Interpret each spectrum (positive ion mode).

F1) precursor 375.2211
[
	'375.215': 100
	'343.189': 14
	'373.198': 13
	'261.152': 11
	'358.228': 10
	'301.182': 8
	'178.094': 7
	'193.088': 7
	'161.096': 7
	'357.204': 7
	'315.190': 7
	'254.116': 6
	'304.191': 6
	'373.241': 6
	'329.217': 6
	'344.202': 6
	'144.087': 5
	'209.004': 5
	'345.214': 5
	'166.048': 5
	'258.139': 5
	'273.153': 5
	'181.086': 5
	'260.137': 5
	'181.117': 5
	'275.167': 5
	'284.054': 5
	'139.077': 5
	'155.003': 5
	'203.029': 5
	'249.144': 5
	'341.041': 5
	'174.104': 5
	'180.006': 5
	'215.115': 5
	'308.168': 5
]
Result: Ion formula probably C22H31O5+. A better scan would help confirm this. RT 3.3 min.

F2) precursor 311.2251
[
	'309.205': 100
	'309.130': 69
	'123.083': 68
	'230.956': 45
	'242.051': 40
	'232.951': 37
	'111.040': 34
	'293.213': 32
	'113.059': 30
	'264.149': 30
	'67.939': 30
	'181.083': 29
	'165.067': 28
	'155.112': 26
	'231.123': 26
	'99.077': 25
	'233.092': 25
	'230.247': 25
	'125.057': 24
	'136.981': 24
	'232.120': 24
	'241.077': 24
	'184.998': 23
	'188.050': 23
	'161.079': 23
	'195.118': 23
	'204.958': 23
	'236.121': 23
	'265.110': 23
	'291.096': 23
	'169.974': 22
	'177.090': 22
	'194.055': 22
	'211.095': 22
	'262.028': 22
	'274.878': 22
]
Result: Ion formula probably C18H31O4+. A better scan would help confirm this. RT 3.6 min.

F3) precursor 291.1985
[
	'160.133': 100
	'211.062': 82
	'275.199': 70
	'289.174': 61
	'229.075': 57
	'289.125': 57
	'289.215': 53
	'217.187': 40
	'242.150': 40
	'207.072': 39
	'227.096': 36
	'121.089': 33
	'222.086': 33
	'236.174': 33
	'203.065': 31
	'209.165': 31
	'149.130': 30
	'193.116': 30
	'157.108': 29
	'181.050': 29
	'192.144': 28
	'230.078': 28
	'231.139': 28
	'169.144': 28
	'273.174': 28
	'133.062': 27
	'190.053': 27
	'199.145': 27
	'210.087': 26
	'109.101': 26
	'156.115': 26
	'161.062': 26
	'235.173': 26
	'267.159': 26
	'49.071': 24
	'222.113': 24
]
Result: Ion formula probably C18H27O3+. A better scan would help confirm this. RT 4.9 min.

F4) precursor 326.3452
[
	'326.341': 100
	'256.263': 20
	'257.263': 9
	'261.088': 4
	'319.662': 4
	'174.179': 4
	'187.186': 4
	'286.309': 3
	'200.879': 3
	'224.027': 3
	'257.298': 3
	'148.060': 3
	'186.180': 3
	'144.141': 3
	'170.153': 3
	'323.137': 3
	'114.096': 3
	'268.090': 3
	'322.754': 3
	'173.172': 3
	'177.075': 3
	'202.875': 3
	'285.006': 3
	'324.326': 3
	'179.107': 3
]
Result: The ion is C21H44NO+. A better scan would help confirm this. RT 9.7 min.

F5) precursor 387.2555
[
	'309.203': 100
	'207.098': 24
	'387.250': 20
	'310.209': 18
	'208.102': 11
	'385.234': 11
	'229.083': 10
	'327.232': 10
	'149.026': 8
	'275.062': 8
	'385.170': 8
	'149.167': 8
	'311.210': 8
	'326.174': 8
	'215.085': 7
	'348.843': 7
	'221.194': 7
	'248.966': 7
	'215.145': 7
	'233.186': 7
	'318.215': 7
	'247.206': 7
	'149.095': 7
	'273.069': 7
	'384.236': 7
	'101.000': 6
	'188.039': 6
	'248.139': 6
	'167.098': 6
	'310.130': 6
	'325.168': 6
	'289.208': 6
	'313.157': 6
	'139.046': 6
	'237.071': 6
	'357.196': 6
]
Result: C22H36NaO4+; most likely C22H36O4 as [M+Na]+. No structure assigned. A better scan would help confirm this. RT 5.2 min.
Assigned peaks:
- 387.250 C22H36NaO4+ (precursor)
- 309.203 C16H30NaO4+
- 233.186 C14H26NaO+
- 229.083 C12H14NaO3+
- 215.145 C15H19O+
- 207.098 C10H16NaO3+

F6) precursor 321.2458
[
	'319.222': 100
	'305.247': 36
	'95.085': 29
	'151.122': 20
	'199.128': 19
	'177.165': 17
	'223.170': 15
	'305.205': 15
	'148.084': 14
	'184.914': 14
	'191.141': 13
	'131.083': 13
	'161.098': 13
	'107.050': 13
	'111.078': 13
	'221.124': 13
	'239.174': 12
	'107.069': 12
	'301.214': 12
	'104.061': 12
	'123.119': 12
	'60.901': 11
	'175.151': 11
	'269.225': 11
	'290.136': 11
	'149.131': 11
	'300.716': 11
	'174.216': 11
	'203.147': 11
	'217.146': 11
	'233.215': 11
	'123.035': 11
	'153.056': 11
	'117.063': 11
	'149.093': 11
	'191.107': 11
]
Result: Ion formula probably C20H33O3+. A better scan would help confirm this. RT 6.9 min.

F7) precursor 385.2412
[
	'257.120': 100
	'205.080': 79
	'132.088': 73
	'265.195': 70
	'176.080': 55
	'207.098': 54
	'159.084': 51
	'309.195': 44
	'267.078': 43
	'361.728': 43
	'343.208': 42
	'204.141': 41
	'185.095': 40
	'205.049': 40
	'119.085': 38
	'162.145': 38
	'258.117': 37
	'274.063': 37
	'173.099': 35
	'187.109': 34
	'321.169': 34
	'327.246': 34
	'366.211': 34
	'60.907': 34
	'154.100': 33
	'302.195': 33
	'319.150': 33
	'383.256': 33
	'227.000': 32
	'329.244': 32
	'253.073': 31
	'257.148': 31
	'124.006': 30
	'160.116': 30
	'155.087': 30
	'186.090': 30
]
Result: Ion formula probably C24H33O4+. A better scan would help confirm this. RT 6.2 min.

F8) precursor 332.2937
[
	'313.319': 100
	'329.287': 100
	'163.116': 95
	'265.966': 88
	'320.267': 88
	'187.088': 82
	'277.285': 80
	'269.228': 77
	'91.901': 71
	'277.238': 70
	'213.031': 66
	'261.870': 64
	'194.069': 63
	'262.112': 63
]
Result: Ion formula probably C20H39NNaO+. This ion alone may not settle the call. RT 9.3 min.

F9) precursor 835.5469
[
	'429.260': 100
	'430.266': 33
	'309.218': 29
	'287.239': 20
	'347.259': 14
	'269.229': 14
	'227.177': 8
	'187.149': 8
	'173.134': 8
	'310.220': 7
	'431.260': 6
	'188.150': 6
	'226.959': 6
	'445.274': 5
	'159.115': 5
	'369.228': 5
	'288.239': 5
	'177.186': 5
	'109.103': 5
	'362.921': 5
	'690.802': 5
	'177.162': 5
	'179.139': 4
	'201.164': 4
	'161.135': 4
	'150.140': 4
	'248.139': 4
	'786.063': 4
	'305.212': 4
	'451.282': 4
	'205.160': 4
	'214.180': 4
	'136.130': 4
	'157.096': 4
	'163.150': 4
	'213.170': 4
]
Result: Ion formula probably C47H80O10P+. RT 5.6 min.
Assigned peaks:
- 369.228 C20H33O6+
- 347.259 C22H35O3+
- 305.212 C19H29O3+
- 287.239 C20H31O+
- 269.229 C20H29+
- 226.959 C4H4O9P+
- 201.164 C15H21+
- 187.149 C14H19+
- 177.162 C13H21+
- 173.134 C13H17+
- 159.115 C12H15+
- 109.103 C8H13+

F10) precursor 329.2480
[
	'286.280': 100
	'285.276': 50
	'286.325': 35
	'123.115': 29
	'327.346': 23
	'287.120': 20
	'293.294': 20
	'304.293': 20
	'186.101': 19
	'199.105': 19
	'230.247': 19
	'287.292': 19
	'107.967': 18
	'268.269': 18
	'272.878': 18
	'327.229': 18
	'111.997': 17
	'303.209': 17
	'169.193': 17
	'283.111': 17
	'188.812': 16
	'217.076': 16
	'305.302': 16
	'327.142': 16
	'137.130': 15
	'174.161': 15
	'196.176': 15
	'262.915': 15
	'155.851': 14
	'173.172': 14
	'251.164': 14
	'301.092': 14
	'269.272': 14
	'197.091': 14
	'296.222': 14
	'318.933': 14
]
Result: Ion formula probably C20H34NaO2+. This ion alone may not settle the call. RT 9.8 min.

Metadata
Source: Cyanobacteria
Acquired on: maXis
Preparation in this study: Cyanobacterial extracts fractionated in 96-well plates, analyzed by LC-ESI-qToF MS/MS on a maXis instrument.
Method: LC-ESI-qToF MS/MS, maXis
Study: Cyanobacteria
